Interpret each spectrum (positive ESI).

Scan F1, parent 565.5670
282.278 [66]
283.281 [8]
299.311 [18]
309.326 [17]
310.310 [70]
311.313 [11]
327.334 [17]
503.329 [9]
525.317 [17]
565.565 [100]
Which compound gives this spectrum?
[M+H]+ of C36H72N2O2; probably N-[2-(hexadecanoylamino)ethyl]octadecanamide, CCCCCCCCCCCCCCCCCC(=O)NCCNC(=O)CCCCCCCCCCCCCCC or a near isomer. Likely class: Fatty Acyls. This scan alone may not settle the call. RT 8.5 min.
Ranked candidates for C36H72N2O2 [M+H]+: N-[2-(hexadecanoylamino)ethyl]octadecanamide, CCCCCCCCCCCCCCCCCC(=O)NCCNC(=O)CCCCCCCCCCCCCCC: 74% | other: 26%
Fragment ions: 565.565: precursor | 327.334: C20H43N2O+ | 310.310: C20H40NO+ | 309.326: C20H41N2+ | 282.278: C18H36NO+

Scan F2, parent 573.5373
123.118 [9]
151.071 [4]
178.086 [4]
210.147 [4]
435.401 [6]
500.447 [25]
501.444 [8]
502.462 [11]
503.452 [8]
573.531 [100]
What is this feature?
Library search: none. Formula candidates: C37H69N2O2+ (36% of fragment height). Fragments with one fitting formula: 123.118 C9H15+. RT 8.5 min.

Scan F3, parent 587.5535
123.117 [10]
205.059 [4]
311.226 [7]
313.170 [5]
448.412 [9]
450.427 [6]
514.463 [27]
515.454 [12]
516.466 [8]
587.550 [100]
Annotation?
Composition C36H72N2NaO2+; not identified further. This ion alone may not settle the call. RT 8.5 min.

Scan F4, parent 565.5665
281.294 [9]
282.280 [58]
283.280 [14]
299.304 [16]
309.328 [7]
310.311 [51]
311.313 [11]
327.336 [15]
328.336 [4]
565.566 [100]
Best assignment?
[M+H]+ of C36H72N2O2; probably N-[2-(hexadecanoylamino)ethyl]octadecanamide, CCCCCCCCCCCCCCCCCC(=O)NCCNC(=O)CCCCCCCCCCCCCCC or a near isomer. RT 8.5 min.
Ranked candidates for C36H72N2O2 [M+H]+: N-[2-(hexadecanoylamino)ethyl]octadecanamide, CCCCCCCCCCCCCCCCCC(=O)NCCNC(=O)CCCCCCCCCCCCCCC: 72% | other: 28%
Fragment ions: 565.566: precursor | 327.336: C20H43N2O+ | 310.311: C20H40NO+ | 309.328: C20H41N2+ | 299.304: C18H39N2O+ | 282.280: C18H36NO+ | 281.294: C18H37N2+

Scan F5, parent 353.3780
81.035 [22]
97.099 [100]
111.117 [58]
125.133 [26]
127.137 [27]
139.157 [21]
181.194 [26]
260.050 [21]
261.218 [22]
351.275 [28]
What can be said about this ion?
Ion formula probably C24H49O+. Much of the strong signal is not assigned to this ion. RT 8.5 min.

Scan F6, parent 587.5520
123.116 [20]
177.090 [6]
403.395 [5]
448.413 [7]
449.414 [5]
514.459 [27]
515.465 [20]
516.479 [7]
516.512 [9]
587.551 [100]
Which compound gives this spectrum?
[M+Na]+ of C36H72N2O2; a weak lead is N-[2-(hexadecanoylamino)ethyl]octadecanamide, CCCCCCCCCCCCCCCCCC(=O)NCCNC(=O)CCCCCCCCCCCCCCC or something close to it. This ion alone may not settle the call. RT 8.5 min.
Fragment ions: 587.551: precursor | 514.459: C32H61NNaO2+ loss of C4H11N | 403.395: C28H51O+ | 123.116: C9H15+

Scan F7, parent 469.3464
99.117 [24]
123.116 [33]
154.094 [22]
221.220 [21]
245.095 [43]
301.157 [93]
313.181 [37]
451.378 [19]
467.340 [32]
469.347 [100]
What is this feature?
Ion formula probably C27H50O4P+. This scan alone may not settle the call. RT 8.5 min.

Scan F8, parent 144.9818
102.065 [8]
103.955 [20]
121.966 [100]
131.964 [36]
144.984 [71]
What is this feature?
Reads as inorganic or metal-containing ion. RT 8.5 min.

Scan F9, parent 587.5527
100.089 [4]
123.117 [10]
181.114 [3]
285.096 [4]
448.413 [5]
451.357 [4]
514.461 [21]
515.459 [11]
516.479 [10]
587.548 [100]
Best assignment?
Composition C36H72N2NaO2+; not identified further. This ion alone may not settle the call. RT 8.5 min.

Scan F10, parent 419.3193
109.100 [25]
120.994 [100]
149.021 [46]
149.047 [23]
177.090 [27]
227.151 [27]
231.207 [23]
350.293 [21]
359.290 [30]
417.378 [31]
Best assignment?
Ion formula probably C26H43O4+. This scan alone may not settle the call. Much of the strong signal is not assigned to this ion. RT 8.6 min.

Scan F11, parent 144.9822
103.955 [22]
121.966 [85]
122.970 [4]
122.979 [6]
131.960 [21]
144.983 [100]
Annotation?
Reads as inorganic or metal-containing ion. RT 8.6 min.

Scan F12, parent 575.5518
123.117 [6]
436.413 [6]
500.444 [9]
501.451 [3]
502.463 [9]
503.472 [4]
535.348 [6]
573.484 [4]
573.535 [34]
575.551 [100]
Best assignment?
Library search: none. Formula candidates: C37H71N2O2+ (50% of fragment height). Fragments with one fitting formula: 123.117 C9H15+. RT 8.6 min.

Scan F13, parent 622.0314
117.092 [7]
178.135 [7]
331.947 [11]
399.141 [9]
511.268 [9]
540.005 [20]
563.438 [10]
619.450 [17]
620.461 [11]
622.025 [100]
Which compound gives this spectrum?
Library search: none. No confident formula. Fragments with one fitting formula: 117.092 C6H13O2+. RT 8.6 min.

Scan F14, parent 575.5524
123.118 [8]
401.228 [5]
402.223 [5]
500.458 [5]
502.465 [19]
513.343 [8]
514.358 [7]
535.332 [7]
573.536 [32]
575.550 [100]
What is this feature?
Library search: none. Formula candidates: C37H71N2O2+ (45% of fragment height). Fragments with one fitting formula: 123.118 C9H15+. RT 8.6 min.

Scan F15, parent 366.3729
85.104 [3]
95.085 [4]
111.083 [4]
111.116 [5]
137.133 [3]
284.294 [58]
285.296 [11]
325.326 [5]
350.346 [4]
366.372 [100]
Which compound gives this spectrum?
Ion formula probably C24H48NO+. RT 8.6 min.
Fragment ions: 366.372: precursor | 284.294: C18H38NO+ loss of C6H10 | 137.133: C10H17+ | 111.116: C8H15+ | 95.085: C7H11+

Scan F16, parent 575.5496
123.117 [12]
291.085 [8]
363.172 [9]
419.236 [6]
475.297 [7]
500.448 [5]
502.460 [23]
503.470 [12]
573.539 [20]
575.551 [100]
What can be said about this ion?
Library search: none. Formula candidates: C37H71N2O2+ (44% of fragment height). Fragments with one fitting formula: 123.117 C9H15+. RT 8.6 min.

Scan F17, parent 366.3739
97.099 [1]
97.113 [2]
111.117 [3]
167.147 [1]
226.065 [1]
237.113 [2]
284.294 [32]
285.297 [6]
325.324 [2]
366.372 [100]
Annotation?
Ion formula probably C24H48NO+. RT 8.7 min.
Ranked candidates for C24H47NO [M+H]+: N-cyclohexyloctadecanamide, CCCCCCCCCCCCCCCCCC(=O)NC1CCCCC1: 13% | N-cyclohexyl-7-ethyl-2-pentylundecanamide, CCCCCC(CCCCC(CC)CCCC)C(=O)NC1CCCCC1: 4% | N-(3-ethylcyclobutyl)octadecanamide, CCCCCCCCCCCCCCCCCC(=O)NC1CC(CC)C1: 3% | other: 80%
Fragment ions: 366.372: precursor | 284.294: C18H38NO+ loss of C6H10 | 111.117: C8H15+

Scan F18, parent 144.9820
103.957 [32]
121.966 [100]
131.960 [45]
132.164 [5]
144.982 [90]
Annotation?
Reads as inorganic or metal-containing ion. RT 8.7 min.

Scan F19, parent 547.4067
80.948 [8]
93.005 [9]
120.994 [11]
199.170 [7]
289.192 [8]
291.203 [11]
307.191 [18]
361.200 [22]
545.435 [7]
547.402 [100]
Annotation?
Ion formula probably C30H59O6S+. This scan alone may not settle the call. RT 8.7 min.

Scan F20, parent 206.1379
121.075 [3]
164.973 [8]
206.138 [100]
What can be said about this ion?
Ion formula probably C9H20NO4+. This scan alone may not settle the call. RT 8.7 min.

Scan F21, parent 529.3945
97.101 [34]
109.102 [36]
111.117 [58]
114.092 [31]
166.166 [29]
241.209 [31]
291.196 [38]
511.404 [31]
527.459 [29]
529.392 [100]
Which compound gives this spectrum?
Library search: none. No confident formula. Fragments with one fitting formula: 114.092 C6H12NO+, 111.117 C8H15+, 109.102 C8H13+, 97.101 C7H13+. RT 8.7 min.

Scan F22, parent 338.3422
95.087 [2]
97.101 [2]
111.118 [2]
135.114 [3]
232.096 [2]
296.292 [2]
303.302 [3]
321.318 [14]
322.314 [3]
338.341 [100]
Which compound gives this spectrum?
Ion formula probably C22H44NO+. This scan alone may not settle the call. RT 8.7 min.

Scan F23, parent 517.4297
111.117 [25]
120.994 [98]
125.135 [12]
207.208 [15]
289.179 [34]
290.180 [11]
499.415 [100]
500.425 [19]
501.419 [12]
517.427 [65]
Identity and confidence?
Ion formula probably C33H57O4+. This scan alone may not settle the call. RT 8.7 min.
Fragment ions: 517.427: precursor | 500.425: C33H56O3+• | 499.415: C33H55O3+ loss of H2O | 289.179: C18H25O3+ | 111.117: C8H15+

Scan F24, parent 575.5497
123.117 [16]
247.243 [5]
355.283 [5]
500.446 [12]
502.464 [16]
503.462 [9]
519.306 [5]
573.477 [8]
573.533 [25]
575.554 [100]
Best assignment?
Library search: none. Formula candidates: C37H71N2O2+ (35% of fragment height). Fragments with one fitting formula: 123.117 C9H15+. RT 8.7 min.

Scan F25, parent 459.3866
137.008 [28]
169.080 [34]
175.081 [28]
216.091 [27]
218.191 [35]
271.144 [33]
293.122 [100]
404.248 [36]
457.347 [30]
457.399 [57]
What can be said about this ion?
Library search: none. No confident formula. RT 8.7 min.

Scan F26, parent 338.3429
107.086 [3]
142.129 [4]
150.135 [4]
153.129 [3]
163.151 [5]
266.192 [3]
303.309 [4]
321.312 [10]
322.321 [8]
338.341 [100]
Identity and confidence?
Ion formula probably C22H44NO+. RT 8.8 min.

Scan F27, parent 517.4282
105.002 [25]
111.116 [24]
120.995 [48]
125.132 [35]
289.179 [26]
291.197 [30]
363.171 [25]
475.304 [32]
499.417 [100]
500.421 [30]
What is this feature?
Ion formula probably C33H57O4+. This scan alone may not settle the call. RT 8.8 min.

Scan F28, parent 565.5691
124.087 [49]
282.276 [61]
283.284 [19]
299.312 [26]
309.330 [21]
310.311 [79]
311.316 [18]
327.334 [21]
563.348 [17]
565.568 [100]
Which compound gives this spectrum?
Ion formula probably C36H73N2O2+. RT 8.8 min.

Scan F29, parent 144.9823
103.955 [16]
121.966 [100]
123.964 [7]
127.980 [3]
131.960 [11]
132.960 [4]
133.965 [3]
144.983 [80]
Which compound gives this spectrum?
Reads as inorganic or metal-containing ion. RT 8.8 min.

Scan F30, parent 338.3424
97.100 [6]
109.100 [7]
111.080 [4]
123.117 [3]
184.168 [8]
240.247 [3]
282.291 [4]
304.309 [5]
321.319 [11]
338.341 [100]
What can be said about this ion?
Composition C22H44NO+; not identified further. This scan alone may not settle the call. RT 8.8 min.

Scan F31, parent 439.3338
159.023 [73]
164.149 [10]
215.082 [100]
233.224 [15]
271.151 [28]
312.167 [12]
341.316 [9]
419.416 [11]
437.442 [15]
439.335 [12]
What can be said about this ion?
Ion formula probably C26H48O3P+. RT 8.8 min.

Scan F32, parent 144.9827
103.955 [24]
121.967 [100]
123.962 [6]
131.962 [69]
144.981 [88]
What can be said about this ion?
Reads as inorganic or metal-containing ion. RT 8.8 min.

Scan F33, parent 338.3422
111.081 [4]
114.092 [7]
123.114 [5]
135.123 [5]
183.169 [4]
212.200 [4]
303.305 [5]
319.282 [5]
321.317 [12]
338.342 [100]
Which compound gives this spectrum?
A weak lead: FA 22:1 amide, C22H43NO, [M+H]+. RT 8.8 min.

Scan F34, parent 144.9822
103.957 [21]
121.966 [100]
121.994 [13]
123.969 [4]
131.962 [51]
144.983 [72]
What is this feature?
Reads as inorganic or metal-containing ion. RT 8.8 min.

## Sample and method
Organism or sample type: Homo sapiens
Acquired on: maXis
Sample: material: saliva; dentition stage: Mixed; clinical group: healthy, caries free; method: C18 reverse phase, ESI positive, maXis; extract: methanol-water (4:1)
Project: Children Saliva
Tags: Saliva Childhood Caries Health
Accession: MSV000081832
